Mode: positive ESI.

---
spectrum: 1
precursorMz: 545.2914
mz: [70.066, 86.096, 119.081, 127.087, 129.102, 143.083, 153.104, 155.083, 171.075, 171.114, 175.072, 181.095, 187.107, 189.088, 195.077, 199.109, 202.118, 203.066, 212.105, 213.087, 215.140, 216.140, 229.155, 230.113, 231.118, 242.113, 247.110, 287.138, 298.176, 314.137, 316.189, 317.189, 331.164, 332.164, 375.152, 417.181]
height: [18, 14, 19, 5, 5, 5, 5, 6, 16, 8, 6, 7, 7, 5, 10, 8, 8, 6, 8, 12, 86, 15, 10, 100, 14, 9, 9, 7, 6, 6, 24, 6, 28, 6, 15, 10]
ann: ["C4H8N+", "C5H12N+", "C4H11N2O2+", "C6H11N2O+", "C6H13N2O+", null, null, null, "C5H9N5O2+•", null, null, null, "C8H15N2O3+", "C8H9N6+", "C9H11N2O3+", "C9H15N2O3+", "C8H16N3O3+", "C7H11N2O5+", null, "C9H13N2O4+", "C10H19N2O3+", null, "C11H21N2O3+", "C9H16N3O4+", null, null, null, null, "C14H24N3O4+", null, null, null, "C15H25NO7+•", null, null, null]
Tentative composition C23H41N6O9+. This scan alone may not settle the call. Confidence 0.61. Retention 1.2 min.

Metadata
Organism or sample type: Bacteroides vulgatus
Mass spectrometer: impact HD
Setting: anaerobic
Strain: ATCC 8482
Material: bacterial culture
Time: 48 h
Extract: methanol-water (1:1)
Treatment: reference chemical compound mix
Medium: diluted BHI
Title: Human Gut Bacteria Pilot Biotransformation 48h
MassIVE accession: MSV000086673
